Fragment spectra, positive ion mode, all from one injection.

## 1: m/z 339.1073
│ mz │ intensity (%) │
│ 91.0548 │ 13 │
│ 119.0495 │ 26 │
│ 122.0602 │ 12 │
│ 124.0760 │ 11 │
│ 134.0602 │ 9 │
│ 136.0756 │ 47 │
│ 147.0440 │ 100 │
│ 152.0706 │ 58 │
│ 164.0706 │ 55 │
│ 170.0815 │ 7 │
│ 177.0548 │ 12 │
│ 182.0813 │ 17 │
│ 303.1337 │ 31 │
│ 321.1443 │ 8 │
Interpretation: Tentatively 4-P-Coumaroylquinic acid, O=C(C=Cc1ccc(O)cc1)OC1C(O)CC(O)(C(=O)O)CC1O or a related isomer (C16H18O8, [M+H]+). Much of the strong signal is not assigned to this ion. Energy setting: 27.5.

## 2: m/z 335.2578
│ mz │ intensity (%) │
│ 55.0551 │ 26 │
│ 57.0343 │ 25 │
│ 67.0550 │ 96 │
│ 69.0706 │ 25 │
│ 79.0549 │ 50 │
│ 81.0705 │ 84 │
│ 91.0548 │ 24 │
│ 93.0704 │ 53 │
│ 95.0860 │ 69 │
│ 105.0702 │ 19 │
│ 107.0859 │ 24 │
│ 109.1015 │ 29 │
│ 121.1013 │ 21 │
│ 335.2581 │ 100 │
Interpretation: A weak lead: MG 18:3, C21H36O4, [M+H-H2O]+. Energy setting: 27.5.
Peak assignments: 335.2581: precursor; 121.1013: C9H13+; 109.1015: C8H13+; 107.0859: C8H11+; 105.0702: C8H9+; 95.0860: C7H11+; 93.0704: C7H9+; 91.0548: C7H7+; 81.0705: C6H9+; 79.0549: C6H7+; 69.0706: C5H9+; 67.0550: C5H7+; 57.0343: C3H5O+; 55.0551: C4H7+

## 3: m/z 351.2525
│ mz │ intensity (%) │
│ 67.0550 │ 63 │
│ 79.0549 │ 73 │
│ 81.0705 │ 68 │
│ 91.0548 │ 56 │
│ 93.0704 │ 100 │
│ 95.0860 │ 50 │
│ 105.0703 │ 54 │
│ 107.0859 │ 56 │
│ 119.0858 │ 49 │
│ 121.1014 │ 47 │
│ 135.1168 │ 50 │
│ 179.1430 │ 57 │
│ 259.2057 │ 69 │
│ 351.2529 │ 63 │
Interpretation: Likely formula C21H34O4 ([M+H]+, ion C21H35O4+). Energy setting: 27.5.
Peak assignments: 351.2529: precursor; 259.2057: C18H27O+ loss of C3H8O3; 179.1430: C12H19O+; 135.1168: C10H15+; 121.1014: C9H13+; 119.0858: C9H11+; 107.0859: C8H11+; 105.0703: C8H9+; 95.0860: C7H11+; 93.0704: C7H9+; 91.0548: C7H7+; 81.0705: C6H9+; 79.0549: C6H7+; 67.0550: C5H7+

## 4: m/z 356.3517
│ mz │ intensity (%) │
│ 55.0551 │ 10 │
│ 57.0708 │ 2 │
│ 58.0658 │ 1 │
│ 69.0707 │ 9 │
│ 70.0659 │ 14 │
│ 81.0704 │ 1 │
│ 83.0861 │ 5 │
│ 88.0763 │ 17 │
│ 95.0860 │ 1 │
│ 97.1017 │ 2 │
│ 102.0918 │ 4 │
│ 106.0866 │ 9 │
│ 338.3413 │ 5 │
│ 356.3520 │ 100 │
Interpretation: Likely n-oleyldiethanolamine, CCCCCCCCC=CCCCCCCCCN(CCO)CCO or a close isomer (C22H45NO2, [M+H]+). Energy setting: 27.5.
Chance of each structure for C22H45NO2 [M+H]+: n-oleyldiethanolamine, CCCCCCCCC=CCCCCCCCCN(CCO)CCO, p=0.72; none of these, p=0.28
Peak assignments: 356.3520: precursor; 338.3413: C22H44NO+ loss of H2O; 106.0866: C4H12NO2+; 102.0918: C5H12NO+; 97.1017: C7H13+; 95.0860: C7H11+; 88.0763: C4H10NO+; 83.0861: C6H11+; 81.0704: C6H9+; 70.0659: C4H8N+; 69.0707: C5H9+; 58.0658: C3H8N+; 57.0708: C4H9+; 55.0551: C4H7+

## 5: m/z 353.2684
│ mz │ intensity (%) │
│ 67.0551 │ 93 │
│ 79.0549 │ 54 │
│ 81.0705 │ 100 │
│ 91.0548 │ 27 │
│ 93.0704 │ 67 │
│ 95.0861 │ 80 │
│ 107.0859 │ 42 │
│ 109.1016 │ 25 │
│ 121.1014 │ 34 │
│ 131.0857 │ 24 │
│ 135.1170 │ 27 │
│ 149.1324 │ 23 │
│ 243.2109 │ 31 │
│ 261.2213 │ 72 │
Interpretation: A weak lead: MG 18:3, C21H36O4, [M+H]+. Energy setting: 27.5.
Peak assignments: 261.2213: C18H29O+ loss of C3H8O3; 243.2109: C18H27+; 149.1324: C11H17+; 135.1170: C10H15+; 131.0857: C10H11+; 121.1014: C9H13+; 109.1016: C8H13+; 107.0859: C8H11+; 95.0861: C7H11+; 93.0704: C7H9+; 91.0548: C7H7+; 81.0705: C6H9+; 79.0549: C6H7+; 67.0551: C5H7+

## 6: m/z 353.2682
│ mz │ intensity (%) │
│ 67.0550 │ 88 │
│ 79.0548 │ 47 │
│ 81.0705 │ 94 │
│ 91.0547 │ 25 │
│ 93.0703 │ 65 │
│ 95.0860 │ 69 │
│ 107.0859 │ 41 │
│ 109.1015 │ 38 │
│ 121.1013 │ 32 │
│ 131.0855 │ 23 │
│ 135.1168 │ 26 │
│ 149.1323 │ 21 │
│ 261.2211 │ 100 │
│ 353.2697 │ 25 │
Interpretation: A weak lead: MG 18:3, C21H36O4, [M+H]+. Energy setting: 27.5.
Peak assignments: 353.2697: precursor; 261.2211: C18H29O+ loss of C3H8O3; 149.1323: C11H17+; 135.1168: C10H15+; 131.0855: C10H11+; 121.1013: C9H13+; 109.1015: C8H13+; 107.0859: C8H11+; 95.0860: C7H11+; 93.0703: C7H9+; 91.0547: C7H7+; 81.0705: C6H9+; 79.0548: C6H7+; 67.0550: C5H7+

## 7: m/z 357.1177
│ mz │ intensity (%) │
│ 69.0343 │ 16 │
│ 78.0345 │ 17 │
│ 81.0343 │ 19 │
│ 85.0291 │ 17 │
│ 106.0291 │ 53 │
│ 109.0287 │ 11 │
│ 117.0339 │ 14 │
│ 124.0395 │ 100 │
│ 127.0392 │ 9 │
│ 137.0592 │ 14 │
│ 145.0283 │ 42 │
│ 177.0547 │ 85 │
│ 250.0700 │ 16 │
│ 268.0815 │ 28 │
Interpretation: Likely formula C16H20O9 ([M+H]+, ion C16H21O9+). Energy setting: 27.5.
Peak assignments: 177.0547: C10H9O3+; 145.0283: C9H5O2+; 137.0592: C8H9O2+; 127.0392: C6H7O3+; 117.0339: C8H5O+; 109.0287: C6H5O2+; 85.0291: C4H5O2+; 81.0343: C5H5O+; 69.0343: C4H5O+

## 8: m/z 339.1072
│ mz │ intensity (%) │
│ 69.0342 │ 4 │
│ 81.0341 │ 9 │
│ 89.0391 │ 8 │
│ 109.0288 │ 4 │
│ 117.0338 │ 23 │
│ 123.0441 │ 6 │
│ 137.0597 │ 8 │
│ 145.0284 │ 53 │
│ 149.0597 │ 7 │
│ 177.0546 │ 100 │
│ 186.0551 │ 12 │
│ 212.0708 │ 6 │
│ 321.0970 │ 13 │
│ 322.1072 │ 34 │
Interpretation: Tentatively HY-N2723, COc1cc(C=CC(=O)OCC2OC(O)C(O)C(O)C2O)ccc1O or a related isomer (C16H20O9, [M+H-H2O]+). Class: Cinnamic acids and derivatives. Energy setting: 27.5.
Chance of each structure for C16H20O9 [M+H-H2O]+: HY-N2723, COc1cc(C=CC(=O)OCC2OC(O)C(O)C(O)C2O)ccc1O, p=0.19; Feruloyl Hexoside, COc1cc(C=CC(=O)OC2OC(CO)C(O)C(O)C2O)ccc1O, p=0.14; none of these, p=0.67
Peak assignments: 321.0970: C16H17O7+ loss of H2O; 177.0546: C10H9O3+; 149.0597: C9H9O2+; 145.0284: C9H5O2+; 137.0597: C8H9O2+; 123.0441: C7H7O2+; 117.0338: C8H5O+; 109.0288: C6H5O2+; 89.0391: C7H5+; 81.0341: C5H5O+; 69.0342: C4H5O+

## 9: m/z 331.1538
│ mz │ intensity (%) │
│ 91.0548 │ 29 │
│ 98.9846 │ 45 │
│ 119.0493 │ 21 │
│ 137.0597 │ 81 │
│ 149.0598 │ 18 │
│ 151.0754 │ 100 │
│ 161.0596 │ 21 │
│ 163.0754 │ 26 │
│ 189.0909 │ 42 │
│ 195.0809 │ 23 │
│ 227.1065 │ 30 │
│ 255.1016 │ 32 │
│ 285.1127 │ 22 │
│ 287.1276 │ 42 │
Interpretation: Likely formula C19H22O5 ([M+H]+, ion C19H23O5+). Energy setting: 27.5.
Peak assignments: 287.1276: C17H19O4+ loss of C2H4O; 285.1127: C17H17O4+ loss of C2H6O; 255.1016: C16H15O3+ loss of C3H8O2; 227.1065: C15H15O2+; 195.0809: C14H11O+; 189.0909: C12H13O2+; 163.0754: C10H11O2+; 161.0596: C10H9O2+; 151.0754: C9H11O2+; 149.0598: C9H9O2+; 137.0597: C8H9O2+; 119.0493: C8H7O+; 91.0548: C7H7+

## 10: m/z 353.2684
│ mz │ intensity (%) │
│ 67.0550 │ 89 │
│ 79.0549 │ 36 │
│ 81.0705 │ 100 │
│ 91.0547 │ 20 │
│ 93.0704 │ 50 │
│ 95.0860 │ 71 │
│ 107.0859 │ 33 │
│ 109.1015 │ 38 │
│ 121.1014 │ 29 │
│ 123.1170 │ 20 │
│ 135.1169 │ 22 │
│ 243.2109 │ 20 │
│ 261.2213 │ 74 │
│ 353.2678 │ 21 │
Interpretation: A weak lead: MG 18:3, C21H36O4, [M+H]+. Energy setting: 27.5.
Peak assignments: 353.2678: precursor; 261.2213: C18H29O+ loss of C3H8O3; 243.2109: C18H27+; 135.1169: C10H15+; 123.1170: C9H15+; 121.1014: C9H13+; 109.1015: C8H13+; 107.0859: C8H11+; 95.0860: C7H11+; 93.0704: C7H9+; 91.0547: C7H7+; 81.0705: C6H9+; 79.0549: C6H7+; 67.0550: C5H7+

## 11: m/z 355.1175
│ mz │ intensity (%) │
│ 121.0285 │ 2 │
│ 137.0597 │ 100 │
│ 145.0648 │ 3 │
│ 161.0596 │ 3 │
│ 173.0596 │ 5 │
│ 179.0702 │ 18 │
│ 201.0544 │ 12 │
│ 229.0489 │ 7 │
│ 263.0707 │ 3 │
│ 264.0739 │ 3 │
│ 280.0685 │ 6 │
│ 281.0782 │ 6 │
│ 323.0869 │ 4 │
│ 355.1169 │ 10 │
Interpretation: Likely formula C20H18O6 ([M+H]+, ion C20H19O6+). Energy setting: 27.5.
Peak assignments: 355.1169: precursor; 229.0489: C13H9O4+; 201.0544: C12H9O3+; 179.0702: C10H11O3+; 173.0596: C11H9O2+; 137.0597: C8H9O2+

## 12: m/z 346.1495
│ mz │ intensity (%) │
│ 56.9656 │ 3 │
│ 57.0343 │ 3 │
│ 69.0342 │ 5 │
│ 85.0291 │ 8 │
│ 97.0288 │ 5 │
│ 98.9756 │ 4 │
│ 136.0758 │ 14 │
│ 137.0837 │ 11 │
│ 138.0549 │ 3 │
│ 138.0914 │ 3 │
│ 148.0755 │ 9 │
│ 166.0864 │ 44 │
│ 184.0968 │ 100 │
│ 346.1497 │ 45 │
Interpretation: Likely formula C15H23NO8 ([M+H]+, ion C15H24NO8+). Energy setting: 27.5.
Peak assignments: 346.1497: precursor; 184.0968: C9H14NO3+; 166.0864: C9H12NO2+; 148.0755: C9H10NO+; 137.0837: C8H11NO+•; 136.0758: C8H10NO+; 97.0288: C5H5O2+; 85.0291: C4H5O2+; 69.0342: C4H5O+

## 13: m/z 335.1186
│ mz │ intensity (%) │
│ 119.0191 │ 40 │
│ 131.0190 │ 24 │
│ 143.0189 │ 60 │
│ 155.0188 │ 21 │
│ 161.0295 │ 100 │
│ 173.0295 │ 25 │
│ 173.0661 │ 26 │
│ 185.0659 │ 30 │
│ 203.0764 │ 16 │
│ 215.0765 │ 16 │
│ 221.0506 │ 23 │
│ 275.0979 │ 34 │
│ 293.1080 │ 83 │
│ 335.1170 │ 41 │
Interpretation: Neutral losses: C2H2O to 293.1080, C2H4O2 to 275.0979, C5H8O4 to 203.0764, C6H10O5 to 173.0661. Energy setting: 27.5.

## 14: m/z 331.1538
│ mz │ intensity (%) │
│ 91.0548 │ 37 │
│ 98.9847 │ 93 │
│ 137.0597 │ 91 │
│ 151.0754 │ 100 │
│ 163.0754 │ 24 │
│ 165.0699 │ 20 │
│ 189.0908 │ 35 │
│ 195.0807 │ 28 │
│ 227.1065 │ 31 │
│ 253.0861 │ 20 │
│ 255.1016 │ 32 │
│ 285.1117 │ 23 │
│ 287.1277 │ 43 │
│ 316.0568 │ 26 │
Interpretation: Likely formula C19H22O5 ([M+H]+, ion C19H23O5+). Energy setting: 27.5.
Peak assignments: 287.1277: C17H19O4+ loss of C2H4O; 285.1117: C17H17O4+ loss of C2H6O; 255.1016: C16H15O3+ loss of C3H8O2; 253.0861: C16H13O3+ loss of C3H10O2; 227.1065: C15H15O2+; 195.0807: C14H11O+; 189.0908: C12H13O2+; 165.0699: C13H9+; 163.0754: C10H11O2+; 151.0754: C9H11O2+; 137.0597: C8H9O2+; 91.0548: C7H7+

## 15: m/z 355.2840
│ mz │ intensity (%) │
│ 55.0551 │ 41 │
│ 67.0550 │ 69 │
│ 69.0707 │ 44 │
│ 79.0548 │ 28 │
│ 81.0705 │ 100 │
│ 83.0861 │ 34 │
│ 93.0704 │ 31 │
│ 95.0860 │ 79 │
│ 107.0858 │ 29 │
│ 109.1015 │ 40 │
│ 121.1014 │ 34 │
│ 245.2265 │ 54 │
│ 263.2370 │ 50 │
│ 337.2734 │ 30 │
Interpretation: Likely formula C21H38O4 ([M+H]+, ion C21H39O4+). Energy setting: 27.5.
Peak assignments: 337.2734: C21H37O3+ loss of H2O; 263.2370: C18H31O+ loss of C3H8O3; 245.2265: C18H29+; 121.1014: C9H13+; 109.1015: C8H13+; 107.0858: C8H11+; 95.0860: C7H11+; 93.0704: C7H9+; 83.0861: C6H11+; 81.0705: C6H9+; 79.0548: C6H7+; 69.0707: C5H9+; 67.0550: C5H7+; 55.0551: C4H7+

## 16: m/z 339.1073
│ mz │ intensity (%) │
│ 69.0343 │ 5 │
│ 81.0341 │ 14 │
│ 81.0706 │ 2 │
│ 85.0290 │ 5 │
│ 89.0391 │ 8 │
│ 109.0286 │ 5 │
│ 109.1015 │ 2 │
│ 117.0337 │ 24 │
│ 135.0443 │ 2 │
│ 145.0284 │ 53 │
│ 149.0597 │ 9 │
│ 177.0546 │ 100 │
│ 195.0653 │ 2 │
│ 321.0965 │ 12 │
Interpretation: Tentatively HY-N2723, COc1cc(C=CC(=O)OCC2OC(O)C(O)C(O)C2O)ccc1O or a related isomer (C16H20O9, [M+H-H2O]+). Energy setting: 27.5.
Chance of each structure for C16H20O9 [M+H-H2O]+: HY-N2723, COc1cc(C=CC(=O)OCC2OC(O)C(O)C(O)C2O)ccc1O, p=0.19; Feruloyl Hexoside, COc1cc(C=CC(=O)OC2OC(CO)C(O)C(O)C2O)ccc1O, p=0.14; none of these, p=0.67
Peak assignments: 321.0965: C16H17O7+ loss of H2O; 177.0546: C10H9O3+; 149.0597: C9H9O2+; 145.0284: C9H5O2+; 117.0337: C8H5O+; 109.0286: C6H5O2+; 89.0391: C7H5+; 85.0290: C4H5O2+; 81.0341: C5H5O+; 69.0343: C4H5O+

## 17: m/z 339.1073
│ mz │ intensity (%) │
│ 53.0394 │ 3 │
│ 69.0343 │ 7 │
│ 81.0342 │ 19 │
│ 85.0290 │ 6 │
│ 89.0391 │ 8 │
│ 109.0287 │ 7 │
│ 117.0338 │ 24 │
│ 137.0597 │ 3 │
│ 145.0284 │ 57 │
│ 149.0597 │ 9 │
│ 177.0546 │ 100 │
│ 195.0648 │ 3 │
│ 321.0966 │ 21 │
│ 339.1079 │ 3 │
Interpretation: Tentatively HY-N2723, COc1cc(C=CC(=O)OCC2OC(O)C(O)C(O)C2O)ccc1O or a related isomer (C16H20O9, [M+H-H2O]+). Class: Cinnamic acids and derivatives. Energy setting: 27.5.
Chance of each structure for C16H20O9 [M+H-H2O]+: HY-N2723, COc1cc(C=CC(=O)OCC2OC(O)C(O)C(O)C2O)ccc1O, p=0.19; Feruloyl Hexoside, COc1cc(C=CC(=O)OC2OC(CO)C(O)C(O)C2O)ccc1O, p=0.14; none of these, p=0.67
Peak assignments: 339.1079: precursor; 321.0966: C16H17O7+ loss of H2O; 177.0546: C10H9O3+; 149.0597: C9H9O2+; 145.0284: C9H5O2+; 117.0338: C8H5O+; 109.0287: C6H5O2+; 89.0391: C7H5+; 85.0290: C4H5O2+; 81.0342: C5H5O+; 69.0343: C4H5O+

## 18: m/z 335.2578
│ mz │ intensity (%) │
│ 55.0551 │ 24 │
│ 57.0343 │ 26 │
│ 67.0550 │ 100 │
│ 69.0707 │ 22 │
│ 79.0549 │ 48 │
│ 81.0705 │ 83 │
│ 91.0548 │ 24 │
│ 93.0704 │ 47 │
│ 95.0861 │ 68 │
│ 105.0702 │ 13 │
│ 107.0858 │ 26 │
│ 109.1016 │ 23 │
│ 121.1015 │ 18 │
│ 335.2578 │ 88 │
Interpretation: A weak lead: MG 18:3, C21H36O4, [M+H-H2O]+. Energy setting: 27.5.
Peak assignments: 335.2578: precursor; 121.1015: C9H13+; 109.1016: C8H13+; 107.0858: C8H11+; 105.0702: C8H9+; 95.0861: C7H11+; 93.0704: C7H9+; 91.0548: C7H7+; 81.0705: C6H9+; 79.0549: C6H7+; 69.0707: C5H9+; 67.0550: C5H7+; 57.0343: C3H5O+; 55.0551: C4H7+

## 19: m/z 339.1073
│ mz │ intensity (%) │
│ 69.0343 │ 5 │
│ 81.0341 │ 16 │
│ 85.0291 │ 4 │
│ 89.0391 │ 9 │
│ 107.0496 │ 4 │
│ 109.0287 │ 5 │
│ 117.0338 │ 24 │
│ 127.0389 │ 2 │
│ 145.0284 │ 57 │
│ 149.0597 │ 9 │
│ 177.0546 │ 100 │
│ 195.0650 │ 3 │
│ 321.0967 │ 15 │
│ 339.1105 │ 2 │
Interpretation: Tentatively HY-N2723, COc1cc(C=CC(=O)OCC2OC(O)C(O)C(O)C2O)ccc1O or a related isomer (C16H20O9, [M+H-H2O]+). Energy setting: 27.5.
Chance of each structure for C16H20O9 [M+H-H2O]+: HY-N2723, COc1cc(C=CC(=O)OCC2OC(O)C(O)C(O)C2O)ccc1O, p=0.19; Feruloyl Hexoside, COc1cc(C=CC(=O)OC2OC(CO)C(O)C(O)C2O)ccc1O, p=0.14; none of these, p=0.67
Peak assignments: 339.1105: precursor; 321.0967: C16H17O7+ loss of H2O; 177.0546: C10H9O3+; 149.0597: C9H9O2+; 145.0284: C9H5O2+; 117.0338: C8H5O+; 109.0287: C6H5O2+; 89.0391: C7H5+; 85.0291: C4H5O2+; 81.0341: C5H5O+; 69.0343: C4H5O+

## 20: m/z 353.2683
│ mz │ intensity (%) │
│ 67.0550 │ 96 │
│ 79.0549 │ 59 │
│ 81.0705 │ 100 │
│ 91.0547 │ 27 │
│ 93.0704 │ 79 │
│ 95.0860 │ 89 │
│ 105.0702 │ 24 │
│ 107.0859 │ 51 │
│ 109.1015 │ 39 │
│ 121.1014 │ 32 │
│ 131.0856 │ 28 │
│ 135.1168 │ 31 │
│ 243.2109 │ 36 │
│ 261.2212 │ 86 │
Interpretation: A weak lead: MG 18:3, C21H36O4, [M+H]+. Energy setting: 27.5.
Peak assignments: 261.2212: C18H29O+ loss of C3H8O3; 243.2109: C18H27+; 135.1168: C10H15+; 131.0856: C10H11+; 121.1014: C9H13+; 109.1015: C8H13+; 107.0859: C8H11+; 105.0702: C8H9+; 95.0860: C7H11+; 93.0704: C7H9+; 91.0547: C7H7+; 81.0705: C6H9+; 79.0549: C6H7+; 67.0550: C5H7+

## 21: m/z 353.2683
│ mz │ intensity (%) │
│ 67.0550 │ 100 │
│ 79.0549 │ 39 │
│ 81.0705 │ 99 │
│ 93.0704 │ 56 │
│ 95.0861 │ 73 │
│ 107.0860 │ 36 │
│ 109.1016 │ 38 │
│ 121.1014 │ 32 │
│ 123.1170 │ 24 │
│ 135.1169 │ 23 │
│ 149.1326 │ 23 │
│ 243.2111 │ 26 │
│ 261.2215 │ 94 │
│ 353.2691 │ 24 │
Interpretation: A weak lead: MG 18:3, C21H36O4, [M+H]+. Energy setting: 27.5.
Peak assignments: 353.2691: precursor; 261.2215: C18H29O+ loss of C3H8O3; 243.2111: C18H27+; 149.1326: C11H17+; 135.1169: C10H15+; 123.1170: C9H15+; 121.1014: C9H13+; 109.1016: C8H13+; 107.0860: C8H11+; 95.0861: C7H11+; 93.0704: C7H9+; 81.0705: C6H9+; 79.0549: C6H7+; 67.0550: C5H7+

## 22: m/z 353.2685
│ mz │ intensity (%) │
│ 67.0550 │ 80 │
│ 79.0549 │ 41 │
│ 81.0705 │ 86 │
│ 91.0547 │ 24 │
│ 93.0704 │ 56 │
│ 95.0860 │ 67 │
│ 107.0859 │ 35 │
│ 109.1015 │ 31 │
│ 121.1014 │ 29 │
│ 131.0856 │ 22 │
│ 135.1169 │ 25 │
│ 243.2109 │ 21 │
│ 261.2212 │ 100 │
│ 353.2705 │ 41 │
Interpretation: A weak lead: MG 18:3, C21H36O4, [M+H]+. Energy setting: 27.5.
Peak assignments: 353.2705: precursor; 261.2212: C18H29O+ loss of C3H8O3; 243.2109: C18H27+; 135.1169: C10H15+; 131.0856: C10H11+; 121.1014: C9H13+; 109.1015: C8H13+; 107.0859: C8H11+; 95.0860: C7H11+; 93.0704: C7H9+; 91.0547: C7H7+; 81.0705: C6H9+; 79.0549: C6H7+; 67.0550: C5H7+

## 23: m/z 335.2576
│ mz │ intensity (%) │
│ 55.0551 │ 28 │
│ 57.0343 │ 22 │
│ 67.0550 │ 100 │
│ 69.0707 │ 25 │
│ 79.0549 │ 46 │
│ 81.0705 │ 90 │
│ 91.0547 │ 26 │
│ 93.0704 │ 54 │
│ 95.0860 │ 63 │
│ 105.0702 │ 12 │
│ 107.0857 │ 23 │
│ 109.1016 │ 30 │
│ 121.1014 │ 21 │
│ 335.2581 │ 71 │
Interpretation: A weak lead: MG 18:3, C21H36O4, [M+H-H2O]+. Energy setting: 27.5.
Peak assignments: 335.2581: precursor; 121.1014: C9H13+; 109.1016: C8H13+; 107.0857: C8H11+; 105.0702: C8H9+; 95.0860: C7H11+; 93.0704: C7H9+; 91.0547: C7H7+; 81.0705: C6H9+; 79.0549: C6H7+; 69.0707: C5H9+; 67.0550: C5H7+; 57.0343: C3H5O+; 55.0551: C4H7+

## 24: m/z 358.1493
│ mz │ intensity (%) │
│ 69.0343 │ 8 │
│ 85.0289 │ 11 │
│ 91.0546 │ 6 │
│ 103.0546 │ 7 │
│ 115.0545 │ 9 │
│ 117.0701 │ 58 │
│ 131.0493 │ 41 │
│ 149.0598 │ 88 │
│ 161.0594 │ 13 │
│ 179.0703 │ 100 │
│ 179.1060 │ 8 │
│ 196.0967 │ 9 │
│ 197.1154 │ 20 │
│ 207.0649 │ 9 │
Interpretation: Likely formula C16H20O8 ([M+NH4]+, ion C16H24NO8+). Energy setting: 27.5.
Peak assignments: 207.0649: C11H11O4+; 196.0967: C10H14NO3+; 179.1060: C11H15O2+; 179.0703: C10H11O3+; 161.0594: C10H9O2+; 149.0598: C9H9O2+; 131.0493: C9H7O+; 117.0701: C9H9+; 115.0545: C9H7+; 103.0546: C8H7+; 91.0546: C7H7+; 85.0289: C4H5O2+; 69.0343: C4H5O+

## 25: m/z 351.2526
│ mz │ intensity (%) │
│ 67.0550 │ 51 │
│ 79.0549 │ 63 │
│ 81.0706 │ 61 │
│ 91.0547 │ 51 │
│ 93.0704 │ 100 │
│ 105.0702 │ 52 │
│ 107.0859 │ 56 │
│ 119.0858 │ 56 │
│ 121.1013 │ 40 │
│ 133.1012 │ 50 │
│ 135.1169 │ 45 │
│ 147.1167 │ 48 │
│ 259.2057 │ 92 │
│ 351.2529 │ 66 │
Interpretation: Likely formula C21H34O4 ([M+H]+, ion C21H35O4+). Energy setting: 27.5.
Peak assignments: 351.2529: precursor; 259.2057: C18H27O+ loss of C3H8O3; 147.1167: C11H15+; 135.1169: C10H15+; 133.1012: C10H13+; 121.1013: C9H13+; 119.0858: C9H11+; 107.0859: C8H11+; 105.0702: C8H9+; 93.0704: C7H9+; 91.0547: C7H7+; 81.0706: C6H9+; 79.0549: C6H7+; 67.0550: C5H7+

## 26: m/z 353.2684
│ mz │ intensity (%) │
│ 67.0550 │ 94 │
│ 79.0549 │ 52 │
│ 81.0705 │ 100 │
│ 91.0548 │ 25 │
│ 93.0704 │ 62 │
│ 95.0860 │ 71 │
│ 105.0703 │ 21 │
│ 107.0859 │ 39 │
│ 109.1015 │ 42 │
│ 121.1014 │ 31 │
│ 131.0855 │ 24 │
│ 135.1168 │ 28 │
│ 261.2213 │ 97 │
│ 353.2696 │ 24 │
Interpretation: A weak lead: MG 18:3, C21H36O4, [M+H]+. Energy setting: 27.5.
Peak assignments: 353.2696: precursor; 261.2213: C18H29O+ loss of C3H8O3; 135.1168: C10H15+; 131.0855: C10H11+; 121.1014: C9H13+; 109.1015: C8H13+; 107.0859: C8H11+; 105.0703: C8H9+; 95.0860: C7H11+; 93.0704: C7H9+; 91.0548: C7H7+; 81.0705: C6H9+; 79.0549: C6H7+; 67.0550: C5H7+

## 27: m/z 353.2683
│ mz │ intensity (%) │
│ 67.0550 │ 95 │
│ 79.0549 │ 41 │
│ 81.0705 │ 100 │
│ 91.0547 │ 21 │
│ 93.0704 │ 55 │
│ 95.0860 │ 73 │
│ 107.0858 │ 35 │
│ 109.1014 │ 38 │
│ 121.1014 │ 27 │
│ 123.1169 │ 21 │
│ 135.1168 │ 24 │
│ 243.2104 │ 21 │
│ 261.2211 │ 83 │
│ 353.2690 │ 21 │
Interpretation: A weak lead: MG 18:3, C21H36O4, [M+H]+. Energy setting: 27.5.
Peak assignments: 353.2690: precursor; 261.2211: C18H29O+ loss of C3H8O3; 243.2104: C18H27+; 135.1168: C10H15+; 123.1169: C9H15+; 121.1014: C9H13+; 109.1014: C8H13+; 107.0858: C8H11+; 95.0860: C7H11+; 93.0704: C7H9+; 91.0547: C7H7+; 81.0705: C6H9+; 79.0549: C6H7+; 67.0550: C5H7+

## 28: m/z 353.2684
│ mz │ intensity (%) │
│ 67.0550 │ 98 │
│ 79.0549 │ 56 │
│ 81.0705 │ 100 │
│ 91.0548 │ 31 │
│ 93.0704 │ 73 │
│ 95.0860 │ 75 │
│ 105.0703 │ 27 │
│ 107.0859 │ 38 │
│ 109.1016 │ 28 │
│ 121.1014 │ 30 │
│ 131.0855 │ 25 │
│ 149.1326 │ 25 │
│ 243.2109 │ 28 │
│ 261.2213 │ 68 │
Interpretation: A weak lead: MG 18:3, C21H36O4, [M+H]+. Energy setting: 27.5.
Peak assignments: 261.2213: C18H29O+ loss of C3H8O3; 243.2109: C18H27+; 149.1326: C11H17+; 131.0855: C10H11+; 121.1014: C9H13+; 109.1016: C8H13+; 107.0859: C8H11+; 105.0703: C8H9+; 95.0860: C7H11+; 93.0704: C7H9+; 91.0548: C7H7+; 81.0705: C6H9+; 79.0549: C6H7+; 67.0550: C5H7+

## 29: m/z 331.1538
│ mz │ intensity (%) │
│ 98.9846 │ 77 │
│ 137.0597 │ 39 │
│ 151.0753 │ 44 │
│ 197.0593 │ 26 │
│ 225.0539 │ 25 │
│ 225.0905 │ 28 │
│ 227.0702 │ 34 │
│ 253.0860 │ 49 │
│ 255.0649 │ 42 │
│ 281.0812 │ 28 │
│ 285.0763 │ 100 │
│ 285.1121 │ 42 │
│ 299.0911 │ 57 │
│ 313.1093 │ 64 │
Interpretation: Neutral losses: C2H6O to 285.1121. Energy setting: 27.5.

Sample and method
Study organism: Carya illinoinensis
Mass spectrometer: Q Exactive
Title: Reference metabolome of Carya illinoinensis, several tissues, redundant spectra removed
